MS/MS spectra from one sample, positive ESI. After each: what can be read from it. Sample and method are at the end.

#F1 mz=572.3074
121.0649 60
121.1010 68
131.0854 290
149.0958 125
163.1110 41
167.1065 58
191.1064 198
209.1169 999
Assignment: Ion formula probably C28H46NO11+. A better scan would help confirm this. Confidence 0.52. Observed at 325 s.
Peak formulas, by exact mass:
- m/z 121.0649 C8H9O+
- m/z 121.1010 C9H13+
- m/z 131.0854 C10H11+
- m/z 149.0958 C10H13O+
- m/z 163.1110 C11H15O+
- m/z 167.1065 C10H15O2+
- m/z 191.1064 C12H15O2+
- m/z 209.1169 C12H17O3+
Structure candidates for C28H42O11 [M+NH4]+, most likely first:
- CC(C)(O)C1CC=C(C(=O)OCC2OC(OCCC=CCC3C(=O)CCC3CC(=O)O)C(O)C(O)C2O)CC1 (0.20)
- not listed (0.80)

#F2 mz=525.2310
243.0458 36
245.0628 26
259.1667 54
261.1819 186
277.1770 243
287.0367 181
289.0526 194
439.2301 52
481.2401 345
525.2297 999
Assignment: C24H38NaO11+; most likely C24H38O11 as [M+Na]+. No structure assigned. Confidence 0.90. Observed at 318 s.
Peak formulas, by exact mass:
- m/z 245.0628 C8H14NaO7+
- m/z 259.1667 C15H24NaO2+
- m/z 261.1819 C15H26NaO2+
- m/z 277.1770 C15H26NaO3+
- m/z 287.0367 C9H12NaO9+
- m/z 289.0526 C9H14NaO9+
- m/z 439.2301 C21H36NaO8+ (C3H2O3 lost)
- m/z 481.2401 C23H38NaO9+ (CO2 lost)
- m/z 525.2297 precursor

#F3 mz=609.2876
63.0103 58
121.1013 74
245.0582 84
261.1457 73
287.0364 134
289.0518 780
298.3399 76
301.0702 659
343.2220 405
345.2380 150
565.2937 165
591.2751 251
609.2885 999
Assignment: Ion formula probably C29H46NaO12+. A better scan would help confirm this. Observed at 328 s.

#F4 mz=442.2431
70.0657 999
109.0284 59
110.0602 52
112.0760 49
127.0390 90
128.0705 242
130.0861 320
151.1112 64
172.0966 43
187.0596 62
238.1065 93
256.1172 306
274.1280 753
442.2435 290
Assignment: Ion formula probably C22H36NO8+. Confidence 0.51. Observed at 313 s.
Peak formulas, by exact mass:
- m/z 70.0657 C4H8N+
- m/z 109.0284 C6H5O2+
- m/z 110.0602 C6H8NO+
- m/z 112.0760 C6H10NO+
- m/z 127.0390 C6H7O3+
- m/z 128.0705 C6H10NO2+
- m/z 130.0861 C6H12NO2+
- m/z 151.1112 C10H15O+
- m/z 172.0966 C8H14NO3+
- m/z 187.0596 C8H11O5+
- m/z 274.1280 C12H20NO6+
- m/z 442.2435 precursor

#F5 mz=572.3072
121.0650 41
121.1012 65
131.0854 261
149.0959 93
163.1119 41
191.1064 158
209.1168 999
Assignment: Ion formula probably C28H46NO11+. A better scan would help confirm this. Confidence 0.63. Observed at 326 s.
Peak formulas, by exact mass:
- m/z 121.0650 C8H9O+
- m/z 121.1012 C9H13+
- m/z 131.0854 C10H11+
- m/z 149.0959 C10H13O+
- m/z 163.1119 C11H15O+
- m/z 191.1064 C12H15O2+
- m/z 209.1168 C12H17O3+
Structure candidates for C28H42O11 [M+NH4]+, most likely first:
- CC(C)(O)C1CC=C(C(=O)OCC2OC(OCCC=CCC3C(=O)CCC3CC(=O)O)C(O)C(O)C2O)CC1 (0.24)
- not listed (0.76)

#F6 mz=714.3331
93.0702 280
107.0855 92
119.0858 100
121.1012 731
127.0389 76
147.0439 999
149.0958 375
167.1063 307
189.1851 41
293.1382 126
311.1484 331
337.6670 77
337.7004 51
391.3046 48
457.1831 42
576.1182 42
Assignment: Ion formula probably C34H52NO15+. Confidence 0.51. Observed at 324 s.
Peak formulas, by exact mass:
- m/z 93.0702 C7H9+
- m/z 107.0855 C8H11+
- m/z 119.0858 C9H11+
- m/z 121.1012 C9H13+
- m/z 127.0389 C6H7O3+
- m/z 147.0439 C9H7O2+
- m/z 149.0958 C10H13O+
- m/z 167.1063 C10H15O2+
- m/z 189.1851 C11H25O2+
- m/z 293.1382 C16H21O5+
- m/z 311.1484 C16H23O6+
- m/z 391.3046 C21H43O6+

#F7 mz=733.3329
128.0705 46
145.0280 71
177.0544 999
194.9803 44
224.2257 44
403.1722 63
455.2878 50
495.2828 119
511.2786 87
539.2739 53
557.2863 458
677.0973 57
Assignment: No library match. Ranked ion formulas (unconfirmed): C41H53N2O6S2+ 0.51. The first would be C41H52N2O6S2 as [M+H]+. Under C41H53N2O6S2+: fragments: 539.2739 C34H39N2O2S+, 511.2786 C33H39N2OS+, 177.0544 C10H9O3+, 145.0280 C9H5O2+, 128.0705 C6H10NO2+. Observed at 329 s.

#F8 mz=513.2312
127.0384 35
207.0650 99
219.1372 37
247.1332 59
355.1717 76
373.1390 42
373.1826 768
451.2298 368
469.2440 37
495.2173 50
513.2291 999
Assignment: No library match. Ranked ion formulas (unconfirmed): C24H34N4NaO7+ 0.19. Observed at 327 s.

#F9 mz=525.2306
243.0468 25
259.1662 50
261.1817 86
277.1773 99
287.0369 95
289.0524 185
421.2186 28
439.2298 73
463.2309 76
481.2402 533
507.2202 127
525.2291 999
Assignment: C24H38NaO11+; most likely C24H38O11 as [M+Na]+. No structure assigned. Confidence 0.87. Observed at 320 s.
Peak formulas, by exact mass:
- m/z 243.0468 C8H12NaO7+
- m/z 259.1662 C15H24NaO2+
- m/z 277.1773 C15H26NaO3+
- m/z 287.0369 C9H12NaO9+
- m/z 289.0524 C9H14NaO9+
- m/z 439.2298 C21H36NaO8+ (C3H2O3 lost)
- m/z 463.2309 C23H36NaO8+ (CH2O3 lost)
- m/z 481.2402 C23H38NaO9+ (CO2 lost)
- m/z 507.2202 C24H36NaO10+ (H2O lost)
- m/z 525.2291 precursor

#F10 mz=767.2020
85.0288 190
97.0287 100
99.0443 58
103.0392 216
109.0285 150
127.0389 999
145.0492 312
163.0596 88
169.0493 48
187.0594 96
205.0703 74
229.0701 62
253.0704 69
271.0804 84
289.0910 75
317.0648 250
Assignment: C34H39O20+; most likely C34H38O20 as [M+H]+. No structure assigned. Confidence 0.83. Observed at 311 s.
Peak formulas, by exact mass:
- m/z 85.0288 C4H5O2+
- m/z 97.0287 C5H5O2+
- m/z 99.0443 C5H7O2+
- m/z 103.0392 C4H7O3+
- m/z 109.0285 C6H5O2+
- m/z 127.0389 C6H7O3+
- m/z 145.0492 C6H9O4+
- m/z 163.0596 C6H11O5+
- m/z 169.0493 C8H9O4+
- m/z 187.0594 C8H11O5+
- m/z 205.0703 C8H13O6+
- m/z 229.0701 C10H13O6+
- m/z 253.0704 C12H13O6+
- m/z 317.0648 C16H13O7+
Structure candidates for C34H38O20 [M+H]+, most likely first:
- COc1cc(-c2oc3cc(O)cc(O)c3c(=O)c2OC2OC(COC(=O)CC(C)(O)CC(=O)O)C(O)C(O)C2OC2OC(C)C(=O)C(O)C2O)ccc1O (in silico) (0.11)
- not listed (0.89)

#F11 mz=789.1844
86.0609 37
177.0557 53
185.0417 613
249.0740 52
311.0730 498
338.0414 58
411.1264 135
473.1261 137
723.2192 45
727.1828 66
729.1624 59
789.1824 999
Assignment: Ion formula probably C34H38NaO20+. Confidence 0.52. Observed at 320 s.
Peak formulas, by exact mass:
- m/z 177.0557 C10H9O3+
- m/z 185.0417 C6H10NaO5+
- m/z 249.0740 C11H14NaO5+
- m/z 311.0730 C12H16NaO8+
- m/z 411.1264 C17H24NaO10+
- m/z 473.1261 C18H26NaO13+
- m/z 727.1828 C33H36NaO17+ (CH2O3 lost)
- m/z 729.1624 C32H34NaO18+ (C2H4O2 lost)
- m/z 789.1824 precursor

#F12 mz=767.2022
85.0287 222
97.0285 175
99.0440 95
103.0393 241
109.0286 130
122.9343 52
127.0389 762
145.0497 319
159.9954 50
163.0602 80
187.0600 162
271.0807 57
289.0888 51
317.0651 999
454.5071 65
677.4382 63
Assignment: C34H39O20+; most likely C34H38O20 as [M+H]+. No structure assigned. Confidence 0.84. Observed at 317 s.
Peak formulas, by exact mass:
- m/z 85.0287 C4H5O2+
- m/z 97.0285 C5H5O2+
- m/z 99.0440 C5H7O2+
- m/z 103.0393 C4H7O3+
- m/z 109.0286 C6H5O2+
- m/z 127.0389 C6H7O3+
- m/z 145.0497 C6H9O4+
- m/z 163.0602 C6H11O5+
- m/z 187.0600 C8H11O5+
- m/z 271.0807 C12H15O7+
- m/z 317.0651 C16H13O7+
Structure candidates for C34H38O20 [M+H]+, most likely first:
- COc1cc(-c2oc3cc(O)cc(O)c3c(=O)c2OC2OC(COC(=O)CC(C)(O)CC(=O)O)C(O)C(O)C2OC2OC(C)C(=O)C(O)C2O)ccc1O (in silico) (0.11)
- not listed (0.89)

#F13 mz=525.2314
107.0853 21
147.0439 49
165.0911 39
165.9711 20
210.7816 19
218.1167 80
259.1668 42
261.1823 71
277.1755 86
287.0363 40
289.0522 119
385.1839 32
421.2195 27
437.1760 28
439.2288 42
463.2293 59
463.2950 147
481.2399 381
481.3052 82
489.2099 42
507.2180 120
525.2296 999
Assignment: C24H38NaO11+; most likely C24H38O11 as [M+Na]+. No structure assigned. Observed at 327 s.

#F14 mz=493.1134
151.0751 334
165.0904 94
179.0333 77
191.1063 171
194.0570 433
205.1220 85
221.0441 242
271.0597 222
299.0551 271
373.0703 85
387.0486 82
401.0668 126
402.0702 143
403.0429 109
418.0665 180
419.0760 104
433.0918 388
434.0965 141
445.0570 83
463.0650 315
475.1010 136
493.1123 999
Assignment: Tentatively Moellendorffilin, COc1c2c(c3ccoc3c1OC)OC(=O)C1C3C(=O)Oc4c(c(OC)c(OC)c5occc45)C3C21 or a related isomer (C26H20O10, [M+H]+). Confidence 0.51. Observed at 324 s.
Peak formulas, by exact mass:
- m/z 151.0751 C9H11O2+
- m/z 165.0904 C10H13O2+
- m/z 179.0333 C9H7O4+
- m/z 194.0570 C10H10O4+•
- m/z 221.0441 C11H9O5+
- m/z 271.0597 C15H11O5+
- m/z 299.0551 C16H11O6+
- m/z 373.0703 C22H13O6+
- m/z 401.0668 C23H13O7+ (C3H8O3 lost)
- m/z 419.0760 C23H15O8+ (C3H6O2 lost)
- m/z 433.0918 C24H17O8+ (C2H4O2 lost)
- m/z 445.0570 C24H13O9+ (C2H8O lost)
- m/z 463.0650 C24H15O10+ (C2H6 lost)
- m/z 493.1123 precursor
Structure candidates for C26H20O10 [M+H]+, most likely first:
- Moellendorffilin, COc1c2c(c3ccoc3c1OC)OC(=O)C1C3C(=O)Oc4c(c(OC)c(OC)c5occc45)C3C21 (0.37)
- not listed (0.63)

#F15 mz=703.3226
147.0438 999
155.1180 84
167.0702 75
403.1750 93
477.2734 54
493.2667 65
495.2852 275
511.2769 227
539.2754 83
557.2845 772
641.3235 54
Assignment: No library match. Ranked ion formulas (unconfirmed): C39H47N2O10+ 0.09. By mass alone: 155.1180 C8H15N2O+. Observed at 327 s.

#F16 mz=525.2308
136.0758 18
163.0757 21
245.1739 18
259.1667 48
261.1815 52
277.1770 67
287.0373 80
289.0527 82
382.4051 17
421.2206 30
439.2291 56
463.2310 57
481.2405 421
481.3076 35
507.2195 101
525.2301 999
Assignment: C24H38NaO11+; most likely C24H38O11 as [M+Na]+. No structure assigned. A better scan would help confirm this. Confidence 0.90. Observed at 322 s.
Peak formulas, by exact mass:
- m/z 163.0757 C10H11O2+
- m/z 259.1667 C15H24NaO2+
- m/z 277.1770 C15H26NaO3+
- m/z 287.0373 C9H12NaO9+
- m/z 289.0527 C9H14NaO9+
- m/z 421.2206 C21H34NaO7+
- m/z 463.2310 C23H36NaO8+ (CH2O3 lost)
- m/z 481.2405 C23H38NaO9+ (CO2 lost)
- m/z 507.2195 C24H36NaO10+ (H2O lost)
- m/z 525.2301 precursor

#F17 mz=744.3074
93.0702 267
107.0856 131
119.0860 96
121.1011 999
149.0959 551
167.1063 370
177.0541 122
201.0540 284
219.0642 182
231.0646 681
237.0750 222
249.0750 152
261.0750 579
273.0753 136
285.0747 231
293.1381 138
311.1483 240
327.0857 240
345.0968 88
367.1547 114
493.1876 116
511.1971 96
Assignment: C34H50NO17+; most likely C34H46O17 as [M+NH4]+. No structure assigned. Confidence 0.86. Observed at 315 s.
Peak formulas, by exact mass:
- m/z 93.0702 C7H9+
- m/z 107.0856 C8H11+
- m/z 119.0860 C9H11+
- m/z 121.1011 C9H13+
- m/z 149.0959 C10H13O+
- m/z 167.1063 C10H15O2+
- m/z 177.0541 C10H9O3+
- m/z 201.0540 C12H9O3+
- m/z 231.0646 C13H11O4+
- m/z 237.0750 C12H13O5+
- m/z 249.0750 C13H13O5+
- m/z 261.0750 C14H13O5+
- m/z 273.0753 C15H13O5+
- m/z 293.1381 C16H21O5+
- m/z 311.1483 C16H23O6+
- m/z 327.0857 C18H15O6+
- m/z 345.0968 C18H17O7+
- m/z 367.1547 C22H23O5+

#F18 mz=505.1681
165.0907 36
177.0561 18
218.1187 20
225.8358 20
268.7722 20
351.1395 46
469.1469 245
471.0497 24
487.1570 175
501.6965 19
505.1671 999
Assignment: Ion formula probably C23H30NaO11+. Confidence 0.65. Observed at 323 s.
Peak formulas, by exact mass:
- m/z 165.0907 C10H13O2+
- m/z 487.1570 C23H28NaO10+ (H2O lost)
- m/z 505.1671 precursor

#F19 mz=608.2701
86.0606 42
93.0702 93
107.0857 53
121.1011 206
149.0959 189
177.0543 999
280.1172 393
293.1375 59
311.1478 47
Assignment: Ion formula probably C30H42NO12+. Another ion of the same compound would help confirm this. Confidence 0.74. Observed at 310 s.
Peak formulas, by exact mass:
- m/z 86.0606 C4H8NO+
- m/z 93.0702 C7H9+
- m/z 107.0857 C8H11+
- m/z 121.1011 C9H13+
- m/z 149.0959 C10H13O+
- m/z 177.0543 C10H9O3+
- m/z 280.1172 C14H18NO5+

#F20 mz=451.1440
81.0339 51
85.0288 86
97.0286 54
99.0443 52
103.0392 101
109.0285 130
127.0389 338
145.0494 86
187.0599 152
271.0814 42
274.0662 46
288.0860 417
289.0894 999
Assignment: The ion is C18H27O13+. A better scan would help confirm this. Observed at 315 s.

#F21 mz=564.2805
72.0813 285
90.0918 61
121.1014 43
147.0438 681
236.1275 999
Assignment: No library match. Formula: undetermined. By mass alone: 90.0918 C4H12NO+, 72.0813 C4H10N+. Observed at 327 s.

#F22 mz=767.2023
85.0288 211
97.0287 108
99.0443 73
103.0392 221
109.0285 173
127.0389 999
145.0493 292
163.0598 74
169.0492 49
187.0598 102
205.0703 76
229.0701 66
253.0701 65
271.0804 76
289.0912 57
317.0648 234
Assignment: C34H39O20+; most likely C34H38O20 as [M+H]+. No structure assigned. Confidence 0.82. Observed at 310 s.
Peak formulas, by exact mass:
- m/z 85.0288 C4H5O2+
- m/z 97.0287 C5H5O2+
- m/z 99.0443 C5H7O2+
- m/z 103.0392 C4H7O3+
- m/z 109.0285 C6H5O2+
- m/z 127.0389 C6H7O3+
- m/z 145.0493 C6H9O4+
- m/z 163.0598 C6H11O5+
- m/z 169.0492 C8H9O4+
- m/z 187.0598 C8H11O5+
- m/z 205.0703 C8H13O6+
- m/z 229.0701 C10H13O6+
- m/z 253.0701 C12H13O6+
- m/z 289.0912 C12H17O8+
- m/z 317.0648 C16H13O7+
Structure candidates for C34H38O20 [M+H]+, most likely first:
- COc1cc(-c2oc3cc(O)cc(O)c3c(=O)c2OC2OC(COC(=O)CC(C)(O)CC(=O)O)C(O)C(O)C2OC2OC(C)C(=O)C(O)C2O)ccc1O (in silico) (0.11)
- not listed (0.89)

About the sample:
Source: Citrus limonia
Mass spectrometer: Orbitrap Fusion
Sample: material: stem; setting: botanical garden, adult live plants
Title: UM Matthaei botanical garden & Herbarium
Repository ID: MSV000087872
